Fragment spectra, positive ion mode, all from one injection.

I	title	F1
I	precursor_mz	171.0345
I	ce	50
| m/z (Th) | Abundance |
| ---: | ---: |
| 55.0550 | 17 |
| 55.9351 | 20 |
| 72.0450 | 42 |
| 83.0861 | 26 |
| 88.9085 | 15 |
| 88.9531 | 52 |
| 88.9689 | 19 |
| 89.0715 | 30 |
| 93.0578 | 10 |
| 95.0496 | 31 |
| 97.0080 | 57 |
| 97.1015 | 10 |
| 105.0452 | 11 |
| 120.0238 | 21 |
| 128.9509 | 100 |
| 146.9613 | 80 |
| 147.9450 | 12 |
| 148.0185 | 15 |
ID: No confident match or formula. The spectrum may be mixed. Retention time: 239 s.

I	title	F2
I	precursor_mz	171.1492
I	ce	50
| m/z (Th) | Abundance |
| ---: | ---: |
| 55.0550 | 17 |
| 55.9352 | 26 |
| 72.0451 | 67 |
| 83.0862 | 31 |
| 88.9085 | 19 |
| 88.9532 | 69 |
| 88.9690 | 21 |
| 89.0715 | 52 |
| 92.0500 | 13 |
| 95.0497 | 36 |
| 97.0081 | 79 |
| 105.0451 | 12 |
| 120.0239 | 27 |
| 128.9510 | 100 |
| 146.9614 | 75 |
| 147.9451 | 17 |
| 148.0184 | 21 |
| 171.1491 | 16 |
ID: Ion formula probably C9H19N2O+. Much of the strong signal is not assigned to this ion. The spectrum may be mixed. Retention time: 240 s.

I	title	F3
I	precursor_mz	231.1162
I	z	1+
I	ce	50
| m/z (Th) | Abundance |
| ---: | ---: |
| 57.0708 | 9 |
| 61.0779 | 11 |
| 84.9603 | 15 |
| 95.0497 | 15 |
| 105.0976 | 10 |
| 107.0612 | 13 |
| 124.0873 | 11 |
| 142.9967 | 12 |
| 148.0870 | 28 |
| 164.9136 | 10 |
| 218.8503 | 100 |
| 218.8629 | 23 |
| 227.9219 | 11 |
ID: No confident match or formula. Retention time: 242 s.

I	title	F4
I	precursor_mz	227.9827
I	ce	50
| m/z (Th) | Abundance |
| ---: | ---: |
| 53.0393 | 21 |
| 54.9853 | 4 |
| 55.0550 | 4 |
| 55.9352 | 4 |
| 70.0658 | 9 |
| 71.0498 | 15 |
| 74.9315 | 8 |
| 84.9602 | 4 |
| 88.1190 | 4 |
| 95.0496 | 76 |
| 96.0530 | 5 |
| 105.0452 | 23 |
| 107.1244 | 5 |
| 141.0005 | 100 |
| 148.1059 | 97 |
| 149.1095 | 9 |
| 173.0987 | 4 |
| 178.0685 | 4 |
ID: Unassigned. The spectrum may be mixed. Retention time: 242 s.

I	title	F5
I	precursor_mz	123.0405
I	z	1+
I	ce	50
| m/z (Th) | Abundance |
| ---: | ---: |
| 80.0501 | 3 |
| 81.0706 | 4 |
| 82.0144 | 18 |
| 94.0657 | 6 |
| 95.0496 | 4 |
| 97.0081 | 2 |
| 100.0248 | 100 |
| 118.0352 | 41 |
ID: Probably not a sample metabolite as such: magnesium adduct ion, MgC4H7N2O+. (p = 0.92) The spectrum may be mixed. Retention time: 242 s.

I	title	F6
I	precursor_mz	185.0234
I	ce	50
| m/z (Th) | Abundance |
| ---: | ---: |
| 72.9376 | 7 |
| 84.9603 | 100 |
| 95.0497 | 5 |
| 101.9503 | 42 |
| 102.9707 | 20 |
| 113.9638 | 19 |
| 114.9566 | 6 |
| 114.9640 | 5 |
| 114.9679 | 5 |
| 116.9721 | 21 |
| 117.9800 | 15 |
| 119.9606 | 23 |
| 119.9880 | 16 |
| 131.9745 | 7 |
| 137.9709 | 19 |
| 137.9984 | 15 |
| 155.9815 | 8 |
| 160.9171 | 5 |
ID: Reads as inorganic or metal-containing ion. (p = 0.80). Retention time: 243 s.

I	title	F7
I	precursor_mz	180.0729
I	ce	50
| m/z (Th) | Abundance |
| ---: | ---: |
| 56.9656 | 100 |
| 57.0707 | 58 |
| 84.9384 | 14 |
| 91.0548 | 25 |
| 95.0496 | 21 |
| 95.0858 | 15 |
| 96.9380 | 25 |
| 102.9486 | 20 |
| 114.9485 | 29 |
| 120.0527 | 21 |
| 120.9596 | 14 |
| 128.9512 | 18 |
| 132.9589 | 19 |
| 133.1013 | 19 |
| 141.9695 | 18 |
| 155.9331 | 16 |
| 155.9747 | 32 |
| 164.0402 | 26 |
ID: No confident match or formula. The spectrum may be mixed. Retention time: 243 s.

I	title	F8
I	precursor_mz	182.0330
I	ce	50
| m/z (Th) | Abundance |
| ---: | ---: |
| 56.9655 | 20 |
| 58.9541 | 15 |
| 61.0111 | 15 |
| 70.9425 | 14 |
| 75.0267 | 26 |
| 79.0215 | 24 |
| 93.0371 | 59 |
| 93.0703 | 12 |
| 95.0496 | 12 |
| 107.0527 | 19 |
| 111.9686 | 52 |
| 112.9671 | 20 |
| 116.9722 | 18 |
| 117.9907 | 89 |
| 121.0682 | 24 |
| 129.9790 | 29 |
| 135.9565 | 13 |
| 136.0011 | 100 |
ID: No confident match or formula. Retention time: 244 s.

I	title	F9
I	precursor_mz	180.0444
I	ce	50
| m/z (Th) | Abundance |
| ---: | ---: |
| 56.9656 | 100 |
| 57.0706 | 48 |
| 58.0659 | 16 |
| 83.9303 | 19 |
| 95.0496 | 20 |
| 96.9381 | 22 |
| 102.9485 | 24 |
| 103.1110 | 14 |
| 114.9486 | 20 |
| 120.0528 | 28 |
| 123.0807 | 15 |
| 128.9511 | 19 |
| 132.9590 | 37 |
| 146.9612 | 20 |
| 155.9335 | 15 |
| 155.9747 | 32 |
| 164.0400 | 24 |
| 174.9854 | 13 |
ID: No confident match or formula. Retention time: 245 s.

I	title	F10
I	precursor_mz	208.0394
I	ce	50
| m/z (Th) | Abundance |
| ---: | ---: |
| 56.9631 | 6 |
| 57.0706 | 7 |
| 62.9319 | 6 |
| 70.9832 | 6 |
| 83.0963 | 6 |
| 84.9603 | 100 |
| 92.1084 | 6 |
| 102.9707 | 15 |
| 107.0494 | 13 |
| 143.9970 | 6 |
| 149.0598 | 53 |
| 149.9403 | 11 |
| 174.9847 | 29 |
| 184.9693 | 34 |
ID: Reads as inorganic or metal-containing ion. (p = 0.80). Retention time: 246 s.

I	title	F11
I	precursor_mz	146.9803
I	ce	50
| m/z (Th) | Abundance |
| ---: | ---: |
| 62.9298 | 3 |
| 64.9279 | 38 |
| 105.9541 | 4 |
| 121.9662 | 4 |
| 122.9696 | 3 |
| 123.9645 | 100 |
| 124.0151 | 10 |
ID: Reads as inorganic or metal-containing ion. (p = 0.80). Retention time: 246 s.

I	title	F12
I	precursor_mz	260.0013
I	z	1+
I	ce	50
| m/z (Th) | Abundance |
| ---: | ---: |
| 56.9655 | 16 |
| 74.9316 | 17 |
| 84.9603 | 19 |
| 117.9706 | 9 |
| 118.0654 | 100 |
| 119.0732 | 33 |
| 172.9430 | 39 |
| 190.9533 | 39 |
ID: Reads as inorganic or metal-containing ion. (p = 0.65). Retention time: 248 s.

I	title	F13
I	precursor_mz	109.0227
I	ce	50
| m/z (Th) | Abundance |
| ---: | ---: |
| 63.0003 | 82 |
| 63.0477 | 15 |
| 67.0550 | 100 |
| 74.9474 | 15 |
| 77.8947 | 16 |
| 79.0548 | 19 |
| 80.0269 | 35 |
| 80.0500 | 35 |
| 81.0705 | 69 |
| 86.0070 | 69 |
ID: Unknown. Retention time: 250 s.

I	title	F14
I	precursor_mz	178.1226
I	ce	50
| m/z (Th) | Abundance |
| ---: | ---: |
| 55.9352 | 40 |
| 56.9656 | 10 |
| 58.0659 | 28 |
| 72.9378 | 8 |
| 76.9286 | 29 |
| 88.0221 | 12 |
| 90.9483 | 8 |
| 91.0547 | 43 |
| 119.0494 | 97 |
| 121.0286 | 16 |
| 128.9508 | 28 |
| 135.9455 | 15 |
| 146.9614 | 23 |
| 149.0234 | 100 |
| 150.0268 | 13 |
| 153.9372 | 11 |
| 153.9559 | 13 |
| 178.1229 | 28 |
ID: C11H16NO+; most likely C11H15NO as [M+H]+. No structure assigned. Much of the strong signal is not assigned to this ion. Retention time: 250 s.

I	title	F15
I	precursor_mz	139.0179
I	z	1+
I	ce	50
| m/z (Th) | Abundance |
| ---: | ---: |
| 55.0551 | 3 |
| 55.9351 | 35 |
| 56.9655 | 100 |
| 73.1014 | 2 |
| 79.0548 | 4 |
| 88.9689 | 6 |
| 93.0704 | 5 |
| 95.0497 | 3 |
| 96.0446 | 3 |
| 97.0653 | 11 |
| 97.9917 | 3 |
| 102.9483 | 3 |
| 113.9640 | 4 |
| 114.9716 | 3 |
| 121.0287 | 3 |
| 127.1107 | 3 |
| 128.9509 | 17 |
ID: Reads as inorganic or metal-containing ion. A better scan would help confirm this. (p = 0.78). Retention time: 251 s.

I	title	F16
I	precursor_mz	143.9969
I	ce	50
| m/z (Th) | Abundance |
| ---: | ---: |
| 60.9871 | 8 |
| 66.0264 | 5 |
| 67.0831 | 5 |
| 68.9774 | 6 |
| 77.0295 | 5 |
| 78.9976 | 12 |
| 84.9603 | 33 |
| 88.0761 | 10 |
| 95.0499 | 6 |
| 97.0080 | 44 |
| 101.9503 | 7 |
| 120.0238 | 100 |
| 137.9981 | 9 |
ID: Not annotated. Retention time: 252 s.

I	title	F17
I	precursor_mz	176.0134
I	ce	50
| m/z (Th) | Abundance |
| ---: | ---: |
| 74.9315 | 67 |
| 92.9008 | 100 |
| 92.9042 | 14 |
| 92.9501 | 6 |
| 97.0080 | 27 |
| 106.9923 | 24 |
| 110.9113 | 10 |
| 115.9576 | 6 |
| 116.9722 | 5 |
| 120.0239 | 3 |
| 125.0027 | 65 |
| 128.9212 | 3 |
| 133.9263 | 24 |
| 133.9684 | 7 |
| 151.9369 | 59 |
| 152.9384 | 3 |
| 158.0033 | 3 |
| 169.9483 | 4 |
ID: Reads as inorganic or metal-containing ion. (p = 0.80). Retention time: 252 s.

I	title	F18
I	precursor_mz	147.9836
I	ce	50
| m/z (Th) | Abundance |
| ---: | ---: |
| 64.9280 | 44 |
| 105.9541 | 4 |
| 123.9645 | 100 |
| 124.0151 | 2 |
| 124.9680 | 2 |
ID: Reads as inorganic or metal-containing ion. (p = 0.80) The spectrum may be mixed. Retention time: 253 s.

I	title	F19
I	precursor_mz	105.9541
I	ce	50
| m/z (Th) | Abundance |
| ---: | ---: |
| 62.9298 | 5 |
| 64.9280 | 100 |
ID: Reads as inorganic or metal-containing ion. (p = 0.80). Retention time: 253 s.

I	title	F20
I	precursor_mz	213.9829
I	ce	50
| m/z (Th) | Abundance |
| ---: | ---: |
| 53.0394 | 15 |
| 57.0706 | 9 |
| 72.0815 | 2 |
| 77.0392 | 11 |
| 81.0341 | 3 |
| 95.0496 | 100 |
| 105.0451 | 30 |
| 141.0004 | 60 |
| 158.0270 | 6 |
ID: No annotation. The spectrum may be mixed. Retention time: 253 s.

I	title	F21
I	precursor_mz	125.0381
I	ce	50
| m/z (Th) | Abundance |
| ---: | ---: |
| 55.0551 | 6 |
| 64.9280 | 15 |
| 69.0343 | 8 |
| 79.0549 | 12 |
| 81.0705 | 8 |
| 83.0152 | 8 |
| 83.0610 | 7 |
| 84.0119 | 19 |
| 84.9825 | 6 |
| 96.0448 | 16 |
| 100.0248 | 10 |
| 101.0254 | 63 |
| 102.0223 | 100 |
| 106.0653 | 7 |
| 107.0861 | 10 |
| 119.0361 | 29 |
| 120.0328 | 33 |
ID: No annotation. Retention time: 253 s.

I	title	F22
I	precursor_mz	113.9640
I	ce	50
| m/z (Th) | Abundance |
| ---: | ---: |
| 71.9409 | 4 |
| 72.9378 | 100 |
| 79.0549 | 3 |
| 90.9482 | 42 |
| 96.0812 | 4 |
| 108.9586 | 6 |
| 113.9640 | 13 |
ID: Probably not a sample metabolite as such: iron adduct ion, FeC2H4NO+. (p = 0.97). Retention time: 253 s.

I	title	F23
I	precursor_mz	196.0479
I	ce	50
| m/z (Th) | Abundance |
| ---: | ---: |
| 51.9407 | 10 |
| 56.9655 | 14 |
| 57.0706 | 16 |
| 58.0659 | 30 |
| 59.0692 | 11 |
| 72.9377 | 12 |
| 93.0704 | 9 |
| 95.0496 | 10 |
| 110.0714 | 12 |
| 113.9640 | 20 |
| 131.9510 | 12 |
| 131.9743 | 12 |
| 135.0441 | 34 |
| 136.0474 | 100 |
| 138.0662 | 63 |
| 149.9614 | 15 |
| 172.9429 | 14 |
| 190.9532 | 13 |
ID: Unassigned. The spectrum may be mixed. Retention time: 254 s.

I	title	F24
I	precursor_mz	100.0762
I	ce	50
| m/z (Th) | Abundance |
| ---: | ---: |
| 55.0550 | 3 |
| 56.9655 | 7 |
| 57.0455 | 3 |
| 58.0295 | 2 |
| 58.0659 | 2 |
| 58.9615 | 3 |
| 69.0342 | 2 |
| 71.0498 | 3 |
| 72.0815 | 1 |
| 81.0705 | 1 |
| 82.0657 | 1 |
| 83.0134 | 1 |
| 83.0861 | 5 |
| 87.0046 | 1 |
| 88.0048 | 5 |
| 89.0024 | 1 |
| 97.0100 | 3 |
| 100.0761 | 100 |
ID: Mass differences fit CH5N to 69.0342, C2H2O to 58.0659, C3H6 to 58.0295, CH3NO to 55.0550. The spectrum may be mixed. Retention time: 254 s.

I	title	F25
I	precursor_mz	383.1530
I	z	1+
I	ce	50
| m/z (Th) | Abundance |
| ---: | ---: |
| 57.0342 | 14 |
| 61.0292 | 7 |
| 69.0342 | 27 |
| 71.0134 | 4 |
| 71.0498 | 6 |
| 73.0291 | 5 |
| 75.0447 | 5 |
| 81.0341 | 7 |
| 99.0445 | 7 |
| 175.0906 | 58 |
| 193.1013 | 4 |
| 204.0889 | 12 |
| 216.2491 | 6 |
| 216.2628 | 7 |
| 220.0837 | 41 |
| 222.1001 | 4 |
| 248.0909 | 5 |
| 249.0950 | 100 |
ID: Unassigned. Retention time: 254 s.

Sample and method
MS platform: Thermo Q Exactive HF hybrid Orbitrap
Sample: run type: pooled QC; material: Phytoplankton
Title: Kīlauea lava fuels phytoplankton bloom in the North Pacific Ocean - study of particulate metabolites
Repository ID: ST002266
